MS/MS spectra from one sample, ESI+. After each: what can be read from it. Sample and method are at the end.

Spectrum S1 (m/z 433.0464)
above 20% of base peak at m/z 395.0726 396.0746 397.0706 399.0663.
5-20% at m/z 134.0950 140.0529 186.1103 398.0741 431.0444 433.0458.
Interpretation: Mass differences fit HCl to 397.0706. It comes off at 341 s.

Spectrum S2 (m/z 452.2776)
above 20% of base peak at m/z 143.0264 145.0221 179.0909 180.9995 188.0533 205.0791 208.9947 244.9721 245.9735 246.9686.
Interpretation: Tentative composition C26H39NNaO4+. Another ion of the same compound would help confirm this. Some main peaks are unassigned, so the spectrum may be mixed. It comes off at 341 s.

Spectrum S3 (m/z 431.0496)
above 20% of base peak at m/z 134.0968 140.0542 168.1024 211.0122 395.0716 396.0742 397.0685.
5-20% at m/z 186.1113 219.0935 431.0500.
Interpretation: Tentative composition C17H23Cl3N2NaOS+. Another ion of the same compound would help confirm this. It comes off at 342 s.

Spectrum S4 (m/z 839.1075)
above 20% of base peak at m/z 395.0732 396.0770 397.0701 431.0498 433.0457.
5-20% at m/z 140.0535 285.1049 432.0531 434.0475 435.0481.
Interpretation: Tentative composition C34H46Cl6N4NaO2S2+. It comes off at 344 s.

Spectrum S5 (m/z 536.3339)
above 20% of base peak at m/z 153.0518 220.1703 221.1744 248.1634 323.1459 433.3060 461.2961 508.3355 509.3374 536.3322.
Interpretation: Tentative composition C28H46N3O7+. It comes off at 348 s.
Ranked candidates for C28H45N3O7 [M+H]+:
C#CCCCC1OC(=O)CNC(=O)C(C(C)CC)NC(=O)C(C(C)C)OC(=O)C(C(C)C)NC(=O)C1(C)C (0.10)
not listed (0.90)
Peak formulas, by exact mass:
536.3322 C28H46N3O7+ (precursor)
508.3355 C27H46N3O6+ (CO lost)
433.3060 C25H41N2O4+
323.1459 C15H21N3O5+•
248.1634 C15H22NO2+
221.1744 C11H25O4+
220.1703 C14H22NO+

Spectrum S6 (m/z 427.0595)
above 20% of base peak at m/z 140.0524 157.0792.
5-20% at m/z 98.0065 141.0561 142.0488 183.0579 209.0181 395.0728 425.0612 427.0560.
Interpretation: Candidate ion formulas, none certain: C20H15N2O7S+ (79% of fragment height). It comes off at 372 s.

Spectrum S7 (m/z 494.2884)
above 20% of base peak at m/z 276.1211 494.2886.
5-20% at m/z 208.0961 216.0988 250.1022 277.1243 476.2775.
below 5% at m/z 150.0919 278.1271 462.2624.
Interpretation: Likely formula C28H41NO5 ([M+Na]+, ion C28H41NNaO5+). Another ion of the same compound would help confirm this. It comes off at 396 s.
Peak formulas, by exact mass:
494.2886 C28H41NNaO5+ (precursor)
476.2775 C28H39NNaO4+ (H2O lost)
462.2624 C27H37NNaO4+ (CH4O lost)
216.0988 C11H15NNaO2+
208.0961 C11H14NO3+
150.0919 C9H12NO+

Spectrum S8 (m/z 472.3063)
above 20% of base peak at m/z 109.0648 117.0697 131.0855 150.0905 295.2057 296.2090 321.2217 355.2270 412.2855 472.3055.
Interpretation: Likely formula C28H41NO5 ([M+H]+, ion C28H42NO5+). It comes off at 396 s.
Peak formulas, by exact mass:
472.3055 C28H42NO5+ (precursor)
412.2855 C26H38NO3+ (C2H4O2 lost)
355.2270 C23H31O3+
321.2217 C23H29O+
295.2057 C21H27O+
150.0905 C9H12NO+
131.0855 C10H11+
117.0697 C9H9+
109.0648 C7H9O+

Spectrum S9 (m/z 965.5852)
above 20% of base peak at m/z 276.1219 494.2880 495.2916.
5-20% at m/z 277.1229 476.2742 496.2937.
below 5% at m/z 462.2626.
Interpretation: Tentative composition C56H82N2NaO10+. It comes off at 397 s.

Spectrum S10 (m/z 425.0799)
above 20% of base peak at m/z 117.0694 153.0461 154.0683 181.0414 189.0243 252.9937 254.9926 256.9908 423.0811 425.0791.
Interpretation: Fragments with one fitting formula: 117.0694 C9H9+. It comes off at 398 s.

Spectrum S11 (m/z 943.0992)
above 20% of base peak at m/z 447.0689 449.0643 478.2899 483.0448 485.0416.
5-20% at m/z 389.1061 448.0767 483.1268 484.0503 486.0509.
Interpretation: Tentative composition C40H46Cl6N4NaO4S2+. It comes off at 408 s.

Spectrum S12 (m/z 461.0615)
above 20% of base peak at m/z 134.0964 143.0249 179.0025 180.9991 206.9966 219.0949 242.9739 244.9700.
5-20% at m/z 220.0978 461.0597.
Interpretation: Tentatively Barbamide, COC(=CC(=O)N(C)C(Cc1ccccc1)c1nccs1)CC(C)C(Cl)(Cl)Cl or a related isomer (C20H23Cl3N2O2S, [M+H]+). It comes off at 414 s.
Ranked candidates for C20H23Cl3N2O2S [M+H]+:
Barbamide, COC(=CC(=O)N(C)C(Cc1ccccc1)c1nccs1)CC(C)C(Cl)(Cl)Cl (0.44)
not listed (0.56)
Peak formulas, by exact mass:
461.0597 C20H24Cl3N2O2S+ (precursor)
244.9700 C9H7Cl2N2S+
242.9739 C6H9Cl2N2O2S+
179.0025 C7H9Cl2O+
134.0964 C9H12N+

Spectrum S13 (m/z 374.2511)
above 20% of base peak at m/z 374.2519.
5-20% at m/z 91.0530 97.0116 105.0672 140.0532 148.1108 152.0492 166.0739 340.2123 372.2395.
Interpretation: Tentative composition C23H36NOS+. This scan alone may not settle the call. It comes off at 652 s.

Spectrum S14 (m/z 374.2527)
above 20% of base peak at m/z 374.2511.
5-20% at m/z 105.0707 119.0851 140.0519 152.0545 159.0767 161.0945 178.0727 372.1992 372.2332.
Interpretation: Ion formula C23H36NOS+; adduct and structure open. Likely class: Fatty Acyls. It comes off at 716 s.
Peak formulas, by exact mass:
374.2511 C23H36NOS+ (precursor)
119.0851 C9H11+
105.0707 C8H9+

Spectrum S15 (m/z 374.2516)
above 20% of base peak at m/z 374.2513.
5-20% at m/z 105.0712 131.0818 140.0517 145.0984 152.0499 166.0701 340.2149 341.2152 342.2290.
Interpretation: Tentatively Curacin A, C=CCC(CCC(C)=CC=CCCC=CC1CSC(C2CC2C)=N1)OC or a related isomer (C23H35NOS, [M+H]+). It comes off at 748 s.

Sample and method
Organism: Cyanobacteria
Mass spectrometer: maXis
Data set: Cyanobacteria Plate 32 33 34
Keywords: cyanobacterial extracts
MassIVE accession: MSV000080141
